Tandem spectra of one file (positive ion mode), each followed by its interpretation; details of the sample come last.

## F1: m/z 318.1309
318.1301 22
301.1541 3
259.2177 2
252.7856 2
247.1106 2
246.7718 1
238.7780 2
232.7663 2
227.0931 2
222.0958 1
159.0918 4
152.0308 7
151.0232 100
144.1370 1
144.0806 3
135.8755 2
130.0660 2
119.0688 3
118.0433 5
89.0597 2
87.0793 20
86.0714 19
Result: Candidate ion formulas, none certain: C13H24N3O2S2+, score 0.25. Eluted at 164 s.

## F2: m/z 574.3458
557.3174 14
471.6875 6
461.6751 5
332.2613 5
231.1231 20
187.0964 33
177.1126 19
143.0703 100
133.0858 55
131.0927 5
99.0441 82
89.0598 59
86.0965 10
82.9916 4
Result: C25H52NO13+; most likely C25H48O13 as [M+NH4]+. No structure assigned. Confidence 0.89. Eluted at 167 s.
Ranked candidates for C25H48O13 [M+NH4]+: C=CC(=O)OCCOCCOCCOCCOCCOCCOCCOCCOCCOCCOCCO: 0.20 | CC(=O)CCC(=O)OCCOCCOCCOCCOCCOCCOCCOCCOCCOCCO (in silico): 0.13 | something else: 0.67
Annotated peaks: 89.0598 C4H9O2+ | 99.0441 C5H7O2+ | 133.0858 C6H13O3+ | 143.0703 C7H11O3+ | 177.1126 C8H17O4+ | 187.0964 C9H15O4+ | 231.1231 C11H19O5+ | 557.3174 C25H49O13+ (loss of NH3)

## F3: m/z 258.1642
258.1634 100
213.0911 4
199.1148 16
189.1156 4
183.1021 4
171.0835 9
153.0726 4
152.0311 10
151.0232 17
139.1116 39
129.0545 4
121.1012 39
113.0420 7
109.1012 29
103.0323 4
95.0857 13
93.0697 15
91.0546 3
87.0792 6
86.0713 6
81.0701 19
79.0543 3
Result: Small ions: 121.1012 C9H13+, 109.1012 C8H13+, 95.0857 C7H11+, 93.0697 C7H9+, 81.0701 C6H9+, 79.0543 C6H7+. Candidate ion formulas, none certain: C12H24N3OS+, score 0.11. Eluted at 169 s.

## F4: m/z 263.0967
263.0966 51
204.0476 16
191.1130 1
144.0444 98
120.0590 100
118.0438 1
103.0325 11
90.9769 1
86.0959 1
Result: C12H15N4OS+; most likely C12H14N4OS as [M+H]+. No structure assigned. Confidence 0.74. Eluted at 171 s.
Annotated peaks: 103.0325 C3H7N2S+ (loss of C9H8N2O) | 120.0590 C3H10N3S+ (loss of C9H5NO) | 144.0444 C9H6NO+ (loss of C3H9N3S) | 204.0476 C11H10NOS+ (loss of CH5N3) | 263.0966 C12H15N4OS+ precursor

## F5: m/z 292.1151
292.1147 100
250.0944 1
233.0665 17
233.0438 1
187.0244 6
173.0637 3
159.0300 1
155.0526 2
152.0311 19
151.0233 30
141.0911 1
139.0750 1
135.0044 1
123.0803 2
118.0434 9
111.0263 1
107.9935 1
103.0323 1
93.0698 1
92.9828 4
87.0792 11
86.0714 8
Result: Candidate ion formulas, none certain: C11H22N3O2S2+, score 0.70. Top candidate: [M+H]+ of C11H21N3O2S2. Assuming C11H22N3O2S2+: peaks explained: 233.0665 C10H17O2S2+, 187.0244 C8H11OS2+, 173.0637 C8H13O2S+, 159.0300 C7H11S2+, 155.0526 C8H11OS+, 152.0311 C3H10N3S2+, 141.0911 C8H13O2+, 135.0044 C3H7N2S2+, 123.0803 C8H11O+, 118.0434 C3H8N3S+, 92.9828 C2H5S2+, 86.0714 C3H8N3+. Eluted at 173 s.

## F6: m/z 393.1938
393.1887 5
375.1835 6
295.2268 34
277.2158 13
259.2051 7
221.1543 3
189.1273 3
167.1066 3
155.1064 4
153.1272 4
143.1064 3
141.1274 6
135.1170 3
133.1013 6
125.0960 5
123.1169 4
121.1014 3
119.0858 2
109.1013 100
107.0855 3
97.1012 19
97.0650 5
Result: Small ions: 133.1013 C10H13+, 109.1013 C8H13+, 97.1012 C7H13+. Eluted at 182 s.

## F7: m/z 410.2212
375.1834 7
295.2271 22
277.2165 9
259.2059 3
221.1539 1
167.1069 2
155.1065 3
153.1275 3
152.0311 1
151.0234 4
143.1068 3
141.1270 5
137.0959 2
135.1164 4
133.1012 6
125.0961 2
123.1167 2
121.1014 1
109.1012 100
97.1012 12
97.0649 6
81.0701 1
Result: Small ions: 133.1012 C10H13+, 109.1012 C8H13+, 97.1012 C7H13+. Eluted at 183 s.

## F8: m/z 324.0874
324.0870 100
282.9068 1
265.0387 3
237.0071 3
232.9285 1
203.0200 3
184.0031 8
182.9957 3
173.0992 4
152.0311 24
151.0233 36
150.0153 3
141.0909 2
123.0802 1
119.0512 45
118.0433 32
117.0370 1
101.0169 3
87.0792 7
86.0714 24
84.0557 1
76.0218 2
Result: Candidate ion formulas, none certain: C10H18N3O7S+, score 0.12. Eluted at 187 s.

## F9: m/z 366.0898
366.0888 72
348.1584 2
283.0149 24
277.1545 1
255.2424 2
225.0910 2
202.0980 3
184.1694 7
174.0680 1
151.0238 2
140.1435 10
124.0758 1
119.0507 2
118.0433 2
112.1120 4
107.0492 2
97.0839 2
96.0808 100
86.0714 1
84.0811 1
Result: Small ions: 140.1435 C9H18N+, 96.0808 C6H10N+. Eluted at 189 s.

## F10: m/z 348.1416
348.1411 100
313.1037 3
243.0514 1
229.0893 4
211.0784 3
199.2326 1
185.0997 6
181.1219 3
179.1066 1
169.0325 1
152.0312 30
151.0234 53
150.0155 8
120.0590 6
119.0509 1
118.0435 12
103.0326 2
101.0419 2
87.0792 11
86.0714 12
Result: Candidate ion formulas, none certain: C14H26N3O3S2+, score 0.24. Eluted at 194 s.

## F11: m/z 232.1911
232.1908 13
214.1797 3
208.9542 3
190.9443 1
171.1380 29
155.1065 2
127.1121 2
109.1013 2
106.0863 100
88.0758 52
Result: Likely N,N-bis(2-hydroxyethyl)octanamide, CCCCCCCC(=O)N(CCO)CCO (C12H25NO3, [M+H]+). Likely class: Fatty Acyls. Confidence 0.78. Eluted at 198 s.
Ranked candidates for C12H25NO3 [M+H]+: N,N-bis(2-hydroxyethyl)octanamide, CCCCCCCC(=O)N(CCO)CCO: 0.78 | something else: 0.22
Annotated peaks: 88.0758 C4H10NO+ (loss of C8H16O2) | 106.0863 C4H12NO2+ (*N(CCO)CCO) | 171.1380 C10H19O2+ (loss of C2H7NO) | 232.1908 C12H26NO3+ precursor

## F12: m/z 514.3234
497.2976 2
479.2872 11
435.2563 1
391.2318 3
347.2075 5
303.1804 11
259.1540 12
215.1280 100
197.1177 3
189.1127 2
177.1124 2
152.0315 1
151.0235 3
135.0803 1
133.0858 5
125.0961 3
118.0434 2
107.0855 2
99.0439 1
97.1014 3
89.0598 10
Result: C23H48NO11+; most likely C23H44O11 as [M+NH4]+. No structure assigned. Confidence 0.88. Eluted at 200 s.
Ranked candidates for C23H44O11 [M+NH4]+: O=C(O)CCCCCCCC(=O)OCCOCCOCCOCCOCCOCCOCCO (in silico): 0.15 | O=C(CCCCCCCC(=O)OCCOCCOCCOCCO)OCCOCCOCCO (in silico): 0.07 | something else: 0.78
Annotated peaks: 89.0598 C4H9O2+ | 133.0858 C6H13O3+ | 215.1280 C11H19O4+ | 259.1540 C13H23O5+ | 479.2872 C23H43O10+ (loss of H2O + NH3)

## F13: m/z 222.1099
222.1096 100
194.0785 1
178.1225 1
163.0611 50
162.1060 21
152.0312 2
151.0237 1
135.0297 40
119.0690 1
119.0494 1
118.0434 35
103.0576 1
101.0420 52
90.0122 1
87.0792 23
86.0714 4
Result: Candidate ion formulas, none certain: C8H20N3S2+, score 0.35. Eluted at 200 s.

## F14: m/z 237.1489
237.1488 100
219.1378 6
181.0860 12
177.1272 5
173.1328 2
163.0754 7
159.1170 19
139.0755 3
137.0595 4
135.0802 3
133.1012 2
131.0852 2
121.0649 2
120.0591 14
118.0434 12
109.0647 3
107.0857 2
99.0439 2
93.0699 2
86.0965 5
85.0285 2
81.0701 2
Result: Neutral losses: H2O to 219.1378, C4H8 to 181.0860, C2H4O2 to 177.1272, CH2O2 + H2O to 173.1328. Small ions: 173.1328 C13H17+, 159.1170 C12H15+, 133.1012 C10H13+, 131.0852 C10H11+, 107.0857 C8H11+, 93.0699 C7H9+, 86.0965 C5H12N+, 85.0285 C4H5O2+, 81.0701 C6H9+. Eluted at 200 s.

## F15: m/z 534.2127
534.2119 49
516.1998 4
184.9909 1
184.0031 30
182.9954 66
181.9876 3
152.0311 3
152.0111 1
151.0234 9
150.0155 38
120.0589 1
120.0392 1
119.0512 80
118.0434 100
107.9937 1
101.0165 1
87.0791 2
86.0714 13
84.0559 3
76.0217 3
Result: Candidate ion formulas, none certain: C22H36N3O10S+, score 0.18. Eluted at 204 s.

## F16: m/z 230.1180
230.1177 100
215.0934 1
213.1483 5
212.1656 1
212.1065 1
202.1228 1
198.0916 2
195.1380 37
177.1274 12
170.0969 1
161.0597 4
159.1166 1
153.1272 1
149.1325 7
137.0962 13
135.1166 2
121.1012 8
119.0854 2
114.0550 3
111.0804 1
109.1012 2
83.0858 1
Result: Small ions: 121.1012 C9H13+, 119.0854 C9H11+, 109.1012 C8H13+. Eluted at 204 s.

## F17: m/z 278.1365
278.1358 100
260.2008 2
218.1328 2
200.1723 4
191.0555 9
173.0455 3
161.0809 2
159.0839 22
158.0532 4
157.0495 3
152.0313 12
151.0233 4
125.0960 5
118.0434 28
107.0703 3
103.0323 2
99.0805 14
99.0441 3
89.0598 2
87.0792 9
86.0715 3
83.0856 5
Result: Small ions: 107.0703 C4H11O3+, 89.0598 C4H9O2+, 83.0856 C6H11+. Eluted at 205 s.

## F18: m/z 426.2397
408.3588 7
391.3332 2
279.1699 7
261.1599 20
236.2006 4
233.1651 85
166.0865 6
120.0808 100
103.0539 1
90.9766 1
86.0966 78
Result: Tentatively Leu-Phe-Phe, CC(C)CC(N)C(=O)NC(Cc1ccccc1)C(=O)NC(Cc1ccccc1)C(=O)O or a related isomer (C24H31N3O4, [M+H]+). Confidence 0.53. Eluted at 212 s.
Ranked candidates for C24H31N3O4 [M+H]+: Phe-Leu-Phe, CC(C)CC(NC(=O)C(N)Cc1ccccc1)C(=O)NC(Cc1ccccc1)C(=O)O: 0.25 | Leu-Phe-Phe, CC(C)CC(N)C(=O)NC(Cc1ccccc1)C(=O)NC(Cc1ccccc1)C(=O)O: 0.14 | Phe-Phe-Leu, CC(C)CC(NC(=O)C(Cc1ccccc1)NC(=O)C(N)Cc1ccccc1)C(=O)O: 0.04 | Phe-Ile-Phe, CCC(C)C(NC(=O)C(N)Cc1ccccc1)C(=O)NC(Cc1ccccc1)C(=O)O: 0.03 | something else: 0.54
Annotated peaks: 86.0966 C5H12N+ | 120.0808 C8H10N+ | 166.0865 C9H12NO2+ | 233.1651 C14H21N2O+ (loss of C10H11NO3) | 261.1599 C15H21N2O2+ (loss of C9H11NO2) | 279.1699 C15H23N2O3+ (loss of C9H9NO)

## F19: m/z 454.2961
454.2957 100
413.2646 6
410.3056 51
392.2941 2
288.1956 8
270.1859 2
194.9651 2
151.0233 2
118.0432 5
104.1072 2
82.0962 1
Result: Ion formula probably C28H40NO4+. Confidence 0.68. Eluted at 216 s.
Ranked candidates for C28H39NO4 [M+H]+: CC(C)C1=CC2CC3(C=O)C4CCC(C)C4CC2(C2=NOC(C4CCCCC4)C2)C13C(=O)O: 0.13 | something else: 0.87
Annotated peaks: 104.1072 C5H14NO+ | 288.1956 C18H26NO2+ (loss of C10H14O2) | 392.2941 C27H38NO+ (loss of CH2O3) | 410.3056 C27H40NO2+ (loss of CO2) | 454.2957 C28H40NO4+ precursor

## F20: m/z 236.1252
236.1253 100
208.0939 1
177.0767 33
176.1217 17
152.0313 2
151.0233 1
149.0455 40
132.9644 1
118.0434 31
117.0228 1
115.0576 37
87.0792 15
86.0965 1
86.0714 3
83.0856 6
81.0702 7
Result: Small ions: 83.0856 C6H11+, 81.0702 C6H9+. Eluted at 217 s.

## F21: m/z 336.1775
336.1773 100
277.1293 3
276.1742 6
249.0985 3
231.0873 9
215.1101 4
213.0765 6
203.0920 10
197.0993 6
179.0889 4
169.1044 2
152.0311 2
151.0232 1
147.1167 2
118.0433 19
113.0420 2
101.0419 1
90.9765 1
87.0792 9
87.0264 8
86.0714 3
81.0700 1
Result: Small ions: 147.1167 C11H15+, 81.0700 C6H9+. Candidate ion formulas, none certain: C14H30N3O2S2+, score 0.26. Eluted at 220 s.

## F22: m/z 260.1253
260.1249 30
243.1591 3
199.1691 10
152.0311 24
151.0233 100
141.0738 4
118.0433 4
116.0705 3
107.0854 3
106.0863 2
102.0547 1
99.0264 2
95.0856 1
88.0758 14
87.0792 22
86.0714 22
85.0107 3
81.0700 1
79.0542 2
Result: Small ions: 88.0758 C4H10NO+. Candidate ion formulas, none certain: C11H22N3S2+, score 0.11. Eluted at 223 s.

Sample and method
Source: Tunicata
Mass spectrometer: Q Exactive
Preparation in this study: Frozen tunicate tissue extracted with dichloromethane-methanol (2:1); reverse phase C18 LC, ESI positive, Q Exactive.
Study design: Didemnid tunicates were collected around Algoa Bay, extracted for untargeted LC-MS/MS. The data were used for feature-based molecular networking and GNPS ion identity networking to explore natural products across tunicate species and sites.
Extract: dichloromethane-methanol (2:1)
Method: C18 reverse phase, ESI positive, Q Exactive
Material: tunicate tissue
Strain: Didemnum sp - Black and cream patch
Data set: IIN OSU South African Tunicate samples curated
